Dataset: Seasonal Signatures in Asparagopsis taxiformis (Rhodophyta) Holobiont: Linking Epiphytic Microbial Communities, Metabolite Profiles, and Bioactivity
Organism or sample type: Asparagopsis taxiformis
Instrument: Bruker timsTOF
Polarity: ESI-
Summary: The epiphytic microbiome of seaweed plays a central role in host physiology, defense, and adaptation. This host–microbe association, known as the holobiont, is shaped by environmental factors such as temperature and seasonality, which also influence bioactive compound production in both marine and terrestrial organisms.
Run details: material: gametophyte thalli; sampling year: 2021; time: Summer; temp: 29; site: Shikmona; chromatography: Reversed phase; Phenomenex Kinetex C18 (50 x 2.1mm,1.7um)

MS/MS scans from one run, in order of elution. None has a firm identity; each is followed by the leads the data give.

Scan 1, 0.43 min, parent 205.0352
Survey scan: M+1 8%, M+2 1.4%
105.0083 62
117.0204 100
The ion is C7H9O7-. This scan alone may not settle the call.

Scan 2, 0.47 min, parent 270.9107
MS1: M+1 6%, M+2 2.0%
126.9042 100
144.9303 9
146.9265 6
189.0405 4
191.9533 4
Likely inorganic or metal-containing ion. This scan alone may not settle the call.

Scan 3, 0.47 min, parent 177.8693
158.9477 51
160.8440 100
Likely inorganic or metal-containing ion.

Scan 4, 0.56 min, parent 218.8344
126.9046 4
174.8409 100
Likely inorganic or metal-containing ion.

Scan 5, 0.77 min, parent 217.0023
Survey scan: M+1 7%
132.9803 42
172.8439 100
Likely inorganic or metal-containing ion. This scan alone may not settle the call.

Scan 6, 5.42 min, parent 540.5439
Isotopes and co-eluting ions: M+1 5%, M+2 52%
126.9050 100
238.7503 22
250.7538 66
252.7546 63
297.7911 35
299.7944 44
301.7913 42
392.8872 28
Likely inorganic or metal-containing ion.

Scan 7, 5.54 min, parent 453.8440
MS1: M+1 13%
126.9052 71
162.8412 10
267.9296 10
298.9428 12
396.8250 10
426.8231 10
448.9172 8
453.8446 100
Likely inorganic or metal-containing ion.

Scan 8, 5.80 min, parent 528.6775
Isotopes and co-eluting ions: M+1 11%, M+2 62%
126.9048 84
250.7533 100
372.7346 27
Likely inorganic or metal-containing ion. This scan alone may not settle the call.

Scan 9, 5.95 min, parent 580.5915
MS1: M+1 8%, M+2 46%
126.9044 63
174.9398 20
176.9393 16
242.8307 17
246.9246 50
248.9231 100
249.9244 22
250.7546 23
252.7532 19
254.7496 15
Likely inorganic or metal-containing ion.

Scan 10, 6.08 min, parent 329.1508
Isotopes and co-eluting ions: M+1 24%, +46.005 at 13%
126.9045 52
266.1064 95 C16H14N2O2-•
267.0995 37
267.1146 100 C16H15N2O2- (loss of C2H6O2)
282.0980 90
283.1085 56 C16H15N2O3- (loss of C2H6O)
Best ion formula, uncertain: C18H21N2O4-.
Ranked candidates for C18H22N2O4 [M-H]-: 0.20 CCOC(=O)C1=C(C)NC(C)=C(C(=O)OCC)C1c1ccccn1 | 0.03 CON=C1CCC2(CC1)C(O)=C(c1ccccc1C)C(=O)N2OC | 0.77 something else

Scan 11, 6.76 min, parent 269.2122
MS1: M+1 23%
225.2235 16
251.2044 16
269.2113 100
Likely formula C16H30O3 ([M-H]-, ion C16H29O3-).

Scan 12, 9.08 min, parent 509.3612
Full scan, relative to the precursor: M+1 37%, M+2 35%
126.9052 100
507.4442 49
Best ion formula, uncertain: C27H54ClO6-. Another ion of the same compound would help confirm this. Much of the strong signal is not assigned to this ion.

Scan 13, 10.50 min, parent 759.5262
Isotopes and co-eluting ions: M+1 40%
116.9287 12
126.9053 29
161.0984 16
227.2017 92 C14H27O2-
253.2181 100 C16H29O2-
283.2646 17 C18H35O2-
329.2882 12
463.2897 28 C23H43O9-
464.2960 12
699.5083 16 C39H71O10- (loss of C2H4O2)
Best ion formula, uncertain: C41H75O12-.

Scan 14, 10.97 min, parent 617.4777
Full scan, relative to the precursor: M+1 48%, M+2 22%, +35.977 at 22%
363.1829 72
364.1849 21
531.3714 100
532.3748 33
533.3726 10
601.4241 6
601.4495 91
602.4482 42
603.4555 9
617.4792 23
Ranked ion formulas (unconfirmed): C38H65O6- (52% of fragment height). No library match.

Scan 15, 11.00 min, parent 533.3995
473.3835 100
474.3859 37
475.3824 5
Ranked ion formulas (unconfirmed): C29H58O6P- (74% of fragment height). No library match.

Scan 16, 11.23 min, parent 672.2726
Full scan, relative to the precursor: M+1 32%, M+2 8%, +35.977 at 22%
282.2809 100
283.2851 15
Ranked ion formulas (unconfirmed): C27H46NO18- (50% of fragment height). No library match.

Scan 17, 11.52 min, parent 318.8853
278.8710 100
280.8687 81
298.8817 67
Likely inorganic or metal-containing ion.

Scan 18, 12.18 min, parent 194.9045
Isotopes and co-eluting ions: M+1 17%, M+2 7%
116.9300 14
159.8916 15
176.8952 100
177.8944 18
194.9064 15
Likely inorganic or metal-containing ion.
